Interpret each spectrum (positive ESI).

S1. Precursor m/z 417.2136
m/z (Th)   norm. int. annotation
70.0657    1.000      C4H8N+
71.0498    0.055      C4H7O+
140.1074   0.263      C8H14NO+
168.1033   0.126      C9H14NO2+
181.0978   0.205      C9H13N2O2+
251.1399   0.541      C13H19N2O3+ (loss of C8H10N2O2)
251.1617   0.043      C10H23N2O5+ (loss of C11H6N2)
ID: Best ion formula, uncertain: C21H29N4O5+. (p = 0.78). RT = 5.7 min

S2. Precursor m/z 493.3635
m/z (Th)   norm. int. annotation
60.0815    0.168      C3H10N+
67.0551    0.047      C5H7+
70.0656    0.395      C4H8N+
71.0497    0.104      C4H7O+
71.0860    0.208      C5H11+
81.0703    0.047      C6H9+
91.0546    0.070      C7H7+
99.0811    0.086      C6H11O+
116.0708   0.364      C5H10NO2+
133.1019   0.060      C10H13+
158.0823   0.115      C7H12NO3+
161.1327   0.051      C12H17+
185.1334   0.060      C14H17+
493.3650   1.000      C28H49N2O5+ (precursor)
ID: Best ion formula, uncertain: C28H49N2O5+. (p = 0.79). RT = 6.3 min

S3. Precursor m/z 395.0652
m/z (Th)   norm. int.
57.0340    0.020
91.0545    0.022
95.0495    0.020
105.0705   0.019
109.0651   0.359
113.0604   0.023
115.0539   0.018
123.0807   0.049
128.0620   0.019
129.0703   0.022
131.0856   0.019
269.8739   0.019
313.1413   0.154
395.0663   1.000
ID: Fragments with one fitting formula: 131.0856 C10H11+, 129.0703 C10H9+, 113.0604 C6H9O2+, 105.0705 C8H9+, 95.0495 C6H7O+, 91.0545 C7H7+, 57.0340 C3H5O+. RT = 6.4 min

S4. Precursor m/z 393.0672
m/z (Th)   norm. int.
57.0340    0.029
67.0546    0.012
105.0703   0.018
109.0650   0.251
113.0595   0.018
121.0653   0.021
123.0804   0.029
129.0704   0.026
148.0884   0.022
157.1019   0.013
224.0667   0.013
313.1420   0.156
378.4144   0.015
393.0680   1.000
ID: Fragments with one fitting formula: 157.1019 C12H13+, 129.0704 C10H9+, 121.0653 C8H9O+, 105.0703 C8H9+, 57.0340 C3H5O+. RT = 6.4 min

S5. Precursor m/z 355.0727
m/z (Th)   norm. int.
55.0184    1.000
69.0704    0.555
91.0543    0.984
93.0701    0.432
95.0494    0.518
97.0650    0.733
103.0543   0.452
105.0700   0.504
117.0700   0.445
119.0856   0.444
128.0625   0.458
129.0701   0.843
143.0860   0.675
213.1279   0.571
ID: Fragments with one fitting formula: 143.0860 C11H11+, 129.0701 C10H9+, 119.0856 C9H11+, 117.0700 C9H9+, 105.0700 C8H9+, 103.0543 C8H7+, 93.0701 C7H9+, 91.0543 C7H7+, 69.0704 C5H9+, 55.0184 C3H3O+. Possible markers: 91.0543 (benzyl or tropylium). RT = 6.4 min

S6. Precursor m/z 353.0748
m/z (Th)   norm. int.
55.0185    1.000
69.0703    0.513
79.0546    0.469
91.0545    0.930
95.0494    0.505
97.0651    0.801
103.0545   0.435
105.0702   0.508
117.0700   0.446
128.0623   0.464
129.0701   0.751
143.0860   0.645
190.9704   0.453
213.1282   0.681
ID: Fragments with one fitting formula: 143.0860 C11H11+, 129.0701 C10H9+, 117.0700 C9H9+, 105.0702 C8H9+, 103.0545 C8H7+, 97.0651 C6H9O+, 91.0545 C7H7+, 79.0546 C6H7+, 69.0703 C5H9+, 55.0185 C3H3O+. Possible markers: 91.0545 (benzyl or tropylium). Candidate ion formulas, none certain: C11H18N2O9P+, score 0.22; C17H22BrO3+, score 0.10. RT = 6.4 min

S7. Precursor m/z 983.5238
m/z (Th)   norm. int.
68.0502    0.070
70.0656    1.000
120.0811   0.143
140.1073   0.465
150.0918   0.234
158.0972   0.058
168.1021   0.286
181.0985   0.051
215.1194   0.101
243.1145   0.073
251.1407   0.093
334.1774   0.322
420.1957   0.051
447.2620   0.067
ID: Fragments with one fitting formula: 158.0972 C11H12N+, 150.0918 C9H12NO+, 120.0811 C8H10N+, 70.0656 C4H8N+, 68.0502 C4H6N+. Possible markers: 70.0656 (proline immonium). RT = 6.5 min

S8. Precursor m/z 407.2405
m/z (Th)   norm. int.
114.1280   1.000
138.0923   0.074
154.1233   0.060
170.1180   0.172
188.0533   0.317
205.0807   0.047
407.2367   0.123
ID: Fragments with one fitting formula: 154.1233 C9H16NO+, 138.0923 C8H12NO+, 114.1280 C7H16N+. RT = 6.6 min

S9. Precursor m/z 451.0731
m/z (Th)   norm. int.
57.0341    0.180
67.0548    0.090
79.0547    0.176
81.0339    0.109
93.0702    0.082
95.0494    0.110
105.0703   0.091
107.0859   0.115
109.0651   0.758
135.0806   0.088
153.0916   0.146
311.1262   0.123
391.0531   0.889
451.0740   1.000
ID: Precursor loses C2H4O2 to 391.0531. Fragments with one fitting formula: 107.0859 C8H11+, 105.0703 C8H9+, 93.0702 C7H9+, 81.0339 C5H5O+, 79.0547 C6H7+, 67.0548 C5H7+, 57.0341 C3H5O+. RT = 6.7 min

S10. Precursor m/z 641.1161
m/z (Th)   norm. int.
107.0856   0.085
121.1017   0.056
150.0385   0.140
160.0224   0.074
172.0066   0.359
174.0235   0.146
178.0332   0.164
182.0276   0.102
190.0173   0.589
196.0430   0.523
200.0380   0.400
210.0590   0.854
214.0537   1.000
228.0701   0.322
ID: Fragments with one fitting formula: 121.1017 C9H13+, 107.0856 C8H11+. RT = 6.9 min

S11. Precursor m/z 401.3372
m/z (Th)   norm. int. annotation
60.0815    0.119      C3H10N+
70.0656    0.379      C4H8N+
71.0498    0.111      C4H7O+
74.0242    0.074      C2H4NO2+
84.9798    0.109
112.0762   0.104      C6H10NO+
116.0709   0.347      C5H10NO2+
158.0818   0.077      C7H12NO3+
234.2470   0.062
281.7630   0.065
319.1591   0.060
324.2554   0.079      C19H34NO3+ (loss of C3H11NO)
342.2655   0.163      C19H36NO4+ (loss of C3H9N)
401.3381   1.000      C22H45N2O4+ (precursor)
ID: Best ion formula, uncertain: C22H45N2O4+. (p = 0.65). RT = 6.9 min

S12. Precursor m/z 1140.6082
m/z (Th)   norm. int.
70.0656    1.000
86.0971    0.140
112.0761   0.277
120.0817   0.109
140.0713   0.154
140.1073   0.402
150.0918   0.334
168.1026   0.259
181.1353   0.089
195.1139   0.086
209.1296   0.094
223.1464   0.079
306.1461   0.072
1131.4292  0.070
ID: Fragments with one fitting formula: 140.0713 C7H10NO2+, 120.0817 C8H10N+, 112.0761 C6H10NO+, 86.0971 C5H12N+, 70.0656 C4H8N+. Possible markers: 70.0656 (proline immonium). RT = 7.1 min

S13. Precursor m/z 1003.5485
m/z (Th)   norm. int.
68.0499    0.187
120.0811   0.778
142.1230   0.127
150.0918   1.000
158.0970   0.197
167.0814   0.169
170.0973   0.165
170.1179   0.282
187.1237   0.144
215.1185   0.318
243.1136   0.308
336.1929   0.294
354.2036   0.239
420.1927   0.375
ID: Fragments with one fitting formula: 170.0973 C12H12N+, 158.0970 C11H12N+, 150.0918 C9H12NO+, 120.0811 C8H10N+, 68.0499 C4H6N+. Possible markers: 120.0811 (phenylalanine immonium). RT = 7.1 min

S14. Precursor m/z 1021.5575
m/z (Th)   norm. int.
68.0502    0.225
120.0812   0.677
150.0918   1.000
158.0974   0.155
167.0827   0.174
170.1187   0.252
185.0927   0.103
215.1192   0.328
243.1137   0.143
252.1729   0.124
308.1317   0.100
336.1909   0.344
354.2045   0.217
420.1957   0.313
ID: Fragments with one fitting formula: 170.1187 C9H16NO2+, 158.0974 C11H12N+, 150.0918 C9H12NO+, 120.0812 C8H10N+, 68.0502 C4H6N+. Possible markers: 120.0812 (phenylalanine immonium). RT = 7.2 min

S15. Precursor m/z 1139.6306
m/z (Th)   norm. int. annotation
68.0502    0.059      C4H6N+
70.0656    1.000      C4H8N+
86.0970    0.141      C5H12N+
112.0759   0.166      C6H10NO+
120.0816   0.151      C8H10N+
140.0715   0.069      C7H10NO2+
140.1073   0.422      C8H14NO+
150.0919   0.281      C9H12NO+
153.1395   0.072      C9H17N2+
168.1022   0.315      C9H14NO2+
181.1351   0.094
209.1295   0.091      C11H17N2O2+
223.1461   0.103
334.1795   0.076
ID: Best ion formula, uncertain: C56H87N10O15+. (p = 0.73). RT = 7.2 min

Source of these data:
Source: Cyanobacteria
Mass spectrometer: Q Exactive
Method: Q Exactive positive, data-dependent top 4
Project: Cyanobacteria 2286 metabolomics on Q Exactive
Accession: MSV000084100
